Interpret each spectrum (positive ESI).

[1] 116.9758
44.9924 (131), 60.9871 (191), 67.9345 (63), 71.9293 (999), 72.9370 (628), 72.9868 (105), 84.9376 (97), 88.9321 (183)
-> Likely inorganic or metal-containing ion.

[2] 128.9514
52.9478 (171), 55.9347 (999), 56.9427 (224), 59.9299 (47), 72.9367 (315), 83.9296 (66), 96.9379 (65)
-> Likely inorganic or metal-containing ion.

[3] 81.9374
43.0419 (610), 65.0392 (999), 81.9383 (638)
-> Likely inorganic or metal-containing ion. A better scan would help confirm this.

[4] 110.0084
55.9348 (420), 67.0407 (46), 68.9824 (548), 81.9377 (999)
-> Likely inorganic or metal-containing ion.

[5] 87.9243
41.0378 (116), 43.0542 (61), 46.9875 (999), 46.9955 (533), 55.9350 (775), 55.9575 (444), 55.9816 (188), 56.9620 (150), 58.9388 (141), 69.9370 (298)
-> Likely inorganic or metal-containing ion.

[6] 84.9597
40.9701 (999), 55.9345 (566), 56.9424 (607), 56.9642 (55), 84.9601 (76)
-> Likely inorganic or metal-containing ion.

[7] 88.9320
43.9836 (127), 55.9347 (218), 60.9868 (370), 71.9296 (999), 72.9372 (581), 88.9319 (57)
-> Likely inorganic or metal-containing ion.

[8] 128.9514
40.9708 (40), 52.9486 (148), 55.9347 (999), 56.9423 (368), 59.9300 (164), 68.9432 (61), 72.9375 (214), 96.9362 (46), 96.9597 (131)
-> Likely inorganic or metal-containing ion.

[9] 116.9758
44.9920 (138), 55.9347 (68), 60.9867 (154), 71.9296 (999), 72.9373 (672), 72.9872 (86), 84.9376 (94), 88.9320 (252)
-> Likely inorganic or metal-containing ion.

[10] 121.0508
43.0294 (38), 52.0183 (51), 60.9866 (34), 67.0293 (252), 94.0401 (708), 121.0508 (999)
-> [M+H]+ of C5H4N4, probably Purine, c1ncc2nc[nH]c2n1.
Chance of each structure for C5H4N4 [M+H]+: 0.80 Purine, c1ncc2nc[nH]c2n1 | 0.04 4-aminopyrimidine-5-carbonitrile, N#Cc1cncnc1N | 0.03 1H-pyrrolo[2,3-d]imidazol-5-imine, N=C1C=c2[nH]cnc2=N1 | 0.13 something else
Assigned peaks: 52.0183 C3H2N+ (loss of C2H3N3) | 67.0293 C3H3N2+ (loss of C2H2N2) | 94.0401 C4H4N3+ (loss of HCN) | 121.0508 precursor

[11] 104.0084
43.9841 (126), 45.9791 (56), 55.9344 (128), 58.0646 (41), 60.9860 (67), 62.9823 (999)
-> Likely inorganic or metal-containing ion.

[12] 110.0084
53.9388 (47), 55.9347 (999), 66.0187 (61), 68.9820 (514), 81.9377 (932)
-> Likely inorganic or metal-containing ion.

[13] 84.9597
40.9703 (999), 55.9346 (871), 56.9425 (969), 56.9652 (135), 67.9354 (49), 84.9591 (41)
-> Likely inorganic or metal-containing ion.

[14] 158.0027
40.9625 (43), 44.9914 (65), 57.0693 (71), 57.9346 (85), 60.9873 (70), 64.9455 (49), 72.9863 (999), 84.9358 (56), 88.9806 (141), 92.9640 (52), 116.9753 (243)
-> Likely inorganic or metal-containing ion.

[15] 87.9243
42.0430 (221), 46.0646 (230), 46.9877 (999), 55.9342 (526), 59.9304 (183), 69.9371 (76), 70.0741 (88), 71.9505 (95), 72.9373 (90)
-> Likely inorganic or metal-containing ion.

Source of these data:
Sample origin: Homo sapiens
MS platform: 6545 Q-TOF LC/MS
Run details: dose: 05 uL injection
Project: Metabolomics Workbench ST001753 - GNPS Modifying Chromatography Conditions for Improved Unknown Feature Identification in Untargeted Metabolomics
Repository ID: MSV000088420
